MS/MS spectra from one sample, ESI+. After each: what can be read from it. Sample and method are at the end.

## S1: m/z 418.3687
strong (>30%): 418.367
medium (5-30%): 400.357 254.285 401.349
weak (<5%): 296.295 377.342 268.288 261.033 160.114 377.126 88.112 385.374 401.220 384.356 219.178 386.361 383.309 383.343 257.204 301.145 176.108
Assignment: The ion is C27H48NO2+. This scan alone may not settle the call. (p = 0.92). Retention 4.9 min.
Fragment ions: 418.367 precursor; 400.357 C27H46NO+ (loss of H2O); 377.342 C25H45O2+ (loss of C2H3N); 296.295 C19H38NO+; 254.285 C17H36N+; 88.112 C5H14N+

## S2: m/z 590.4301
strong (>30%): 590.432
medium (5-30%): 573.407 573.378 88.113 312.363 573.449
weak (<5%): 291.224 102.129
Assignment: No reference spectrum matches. No formula scored well. Neutral losses: NH3 to 573.407. Low-mass fragments fit 102.129 C6H16N+, 88.113 C5H14N+. Retention 5.1 min.

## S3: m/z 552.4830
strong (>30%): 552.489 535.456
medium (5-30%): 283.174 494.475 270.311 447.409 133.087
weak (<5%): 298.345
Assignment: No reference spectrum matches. No formula scored well. Neutral losses: NH3 to 535.456. Low-mass fragments fit 133.087 C6H13O3+. Retention 4.5 min.

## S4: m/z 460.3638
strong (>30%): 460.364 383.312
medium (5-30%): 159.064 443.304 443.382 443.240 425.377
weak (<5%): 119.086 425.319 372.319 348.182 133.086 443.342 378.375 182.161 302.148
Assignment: Ion formula probably C25H50NO6+. This scan alone may not settle the call. Retention 4.8 min.

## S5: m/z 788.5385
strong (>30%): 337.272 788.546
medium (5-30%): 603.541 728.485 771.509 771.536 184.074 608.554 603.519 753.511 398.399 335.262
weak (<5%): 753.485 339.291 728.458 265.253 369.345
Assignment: Likely the lipid PS 36:2 (C42H78NO10P, [M+H]+). (p = 0.78). Retention 4.8 min.
Fragment ions: 788.546 precursor; 771.536 C42H78NO9P+•; 753.511 C42H74O9P+ (loss of H2O + NH3); 728.485 C39H71NO9P+ (loss of C3H8O); 603.519 C35H71O7+; 398.399 C25H52NO2+; 339.291 C21H39O3+; 337.272 C21H37O3+; 184.074 C5H15NO4P+

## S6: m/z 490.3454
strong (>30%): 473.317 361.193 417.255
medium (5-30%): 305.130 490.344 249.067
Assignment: Ion formula probably C29H49NO3P+. Likely class: Benzene and substituted derivatives. (p = 0.78). Retention 4.6 min.
Fragment ions: 490.344 precursor; 473.317 C29H46O3P+ (loss of NH3); 417.255 C25H38O3P+ (loss of C4H11N); 361.193 C21H30O3P+; 305.130 C17H22O3P+; 249.067 C13H14O3P+
Possible structures for C29H45O3P [M+NH4]+ (probability): bis(2,4-ditert-butylphenyl) methyl phosphite, COP(Oc1ccc(C(C)(C)C)cc1C(C)(C)C)Oc1ccc(C(C)(C)C)cc1C(C)(C)C: 30%; CC(C)(C)c1ccc(OP(C)(=O)Oc2ccc(C(C)(C)C)cc2C(C)(C)C)c(C(C)(C)C)c1: 11%; something else: 59%

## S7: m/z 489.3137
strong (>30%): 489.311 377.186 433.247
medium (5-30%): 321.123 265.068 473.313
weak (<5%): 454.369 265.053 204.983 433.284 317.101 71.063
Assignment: Ion formula probably C29H46O4P+. This scan alone may not settle the call. Retention 4.7 min.

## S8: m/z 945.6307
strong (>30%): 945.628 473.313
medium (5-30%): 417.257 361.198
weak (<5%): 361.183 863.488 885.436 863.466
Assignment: Ion formula probably C58H91O6P2+. (p = 0.65). Retention 4.7 min.
Possible structures for C29H45O3P [2M+H]+ (probability): bis(2,4-ditert-butylphenyl) methyl phosphite, COP(Oc1ccc(C(C)(C)C)cc1C(C)(C)C)Oc1ccc(C(C)(C)C)cc1C(C)(C)C: 24%; CC(C)(C)c1ccc(OP(C)(=O)Oc2ccc(C(C)(C)C)cc2C(C)(C)C)c(C(C)(C)C)c1: 11%; Cc1cc(C(C)(C)C)c(OP(O)Oc2ccc(C(C)(C)C)cc2C(C)(C)C)c(C(C)(C)C)c1: 5%; Cc1cc(C(C)(C)C)c(OP(O)Oc2c(C(C)(C)C)cccc2C(C)(C)C)c(C(C)(C)C)c1 (in silico): 3%; something else: 57%

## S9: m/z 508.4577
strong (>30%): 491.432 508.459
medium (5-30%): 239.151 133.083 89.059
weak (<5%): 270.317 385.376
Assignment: Tentatively 2-[2-[2-[2-(2-octadecoxyethoxy)ethoxy]ethoxy]ethoxy]ethanol, CCCCCCCCCCCCCCCCCCOCCOCCOCCOCCOCCO or a related isomer (C28H58O6, [M+NH4]+). Likely class: Organooxygen compounds. (p = 0.54). Retention 4.5 min.
Fragment ions: 508.459 precursor; 491.432 C28H59O6+ (loss of NH3); 270.317 C18H40N+; 239.151 C10H23O6+
Possible structures for C28H58O6 [M+NH4]+ (probability): 2-[2-[2-[2-(2-octadecoxyethoxy)ethoxy]ethoxy]ethoxy]ethanol, CCCCCCCCCCCCCCCCCCOCCOCCOCCOCCOCCO: 54%; CC(C)CCCCCCCCCCCCCCCOCCOCCOCCOCCOCCO: 3%; something else: 43%

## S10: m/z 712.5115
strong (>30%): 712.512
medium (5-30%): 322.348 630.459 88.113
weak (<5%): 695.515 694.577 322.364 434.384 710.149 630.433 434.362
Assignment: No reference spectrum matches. Tentative formulas, best first: C36H75NO10P+, score 0.17. Low-mass fragments fit 88.113 C5H14N+. Retention 5.0 min.

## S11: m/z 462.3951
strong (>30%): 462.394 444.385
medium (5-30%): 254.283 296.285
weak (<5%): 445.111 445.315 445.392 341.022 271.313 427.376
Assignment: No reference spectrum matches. Tentative formulas, best first: C29H52NO3+, score 0.79. The first would be C29H51NO3 as [M+H]+. Under C29H52NO3+: peaks explained: 444.385 C29H50NO2+, 254.283 C17H36N+. Neutral losses: H2O to 444.385. Retention 4.9 min.

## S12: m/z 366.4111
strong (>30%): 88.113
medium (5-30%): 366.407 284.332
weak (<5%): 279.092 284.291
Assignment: Ion formula probably C25H52N+. (p = 0.59). Retention 5.0 min.
Fragment ions: 366.407 precursor; 284.332 C19H42N+ (loss of C6H10); 88.113 C5H14N+

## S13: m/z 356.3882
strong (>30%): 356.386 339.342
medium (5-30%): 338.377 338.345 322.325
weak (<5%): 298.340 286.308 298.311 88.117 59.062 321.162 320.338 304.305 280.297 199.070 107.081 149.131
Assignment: Ion formula probably C23H50NO+. This scan alone may not settle the call. Retention 4.8 min.

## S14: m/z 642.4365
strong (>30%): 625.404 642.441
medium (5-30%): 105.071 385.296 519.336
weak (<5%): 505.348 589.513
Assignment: Ion formula probably C37H61N3O4P+. This scan alone may not settle the call. Retention 5.0 min.

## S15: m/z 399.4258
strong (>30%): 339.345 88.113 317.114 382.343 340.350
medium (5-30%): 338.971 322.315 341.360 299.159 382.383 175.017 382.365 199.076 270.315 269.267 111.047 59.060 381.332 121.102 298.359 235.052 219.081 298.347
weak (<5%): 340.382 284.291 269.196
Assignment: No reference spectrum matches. No formula scored well. Low-mass fragments fit 121.102 C9H13+, 88.113 C5H14N+, 59.060 C2H7N2+. Retention 4.4 min.

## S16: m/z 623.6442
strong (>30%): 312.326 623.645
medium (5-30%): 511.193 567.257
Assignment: Ion formula probably C40H83N2O2+. (p = 0.70). Retention 4.7 min.
Fragment ions: 623.645 precursor; 312.326 C20H42NO+

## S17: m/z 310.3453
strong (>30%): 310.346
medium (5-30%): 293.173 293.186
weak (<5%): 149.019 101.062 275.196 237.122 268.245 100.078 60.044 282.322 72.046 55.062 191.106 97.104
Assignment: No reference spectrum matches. No formula scored well. Low-mass fragments fit 72.046 C3H6NO+, 60.044 C2H6NO+. Retention 4.4 min.

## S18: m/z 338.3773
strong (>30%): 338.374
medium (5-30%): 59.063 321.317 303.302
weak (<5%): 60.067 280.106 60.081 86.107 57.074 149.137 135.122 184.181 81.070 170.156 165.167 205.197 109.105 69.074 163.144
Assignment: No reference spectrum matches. No formula scored well. Low-mass fragments fit 81.070 C6H9+, 60.081 C3H10N+. Retention 5.2 min.

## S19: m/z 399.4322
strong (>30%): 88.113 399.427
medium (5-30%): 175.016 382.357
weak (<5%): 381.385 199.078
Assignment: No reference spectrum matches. Tentative formulas, best first: C25H55N2O+, score 0.12. Low-mass fragments fit 88.113 C5H14N+. Retention 4.7 min.

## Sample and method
Organism or sample type: Mus musculus
Sample metadata: time: 16 weeks of age; treatment: high-fat diet plus streptozotocin; strain: C57BL/6; material: dorsal root ganglia
Project: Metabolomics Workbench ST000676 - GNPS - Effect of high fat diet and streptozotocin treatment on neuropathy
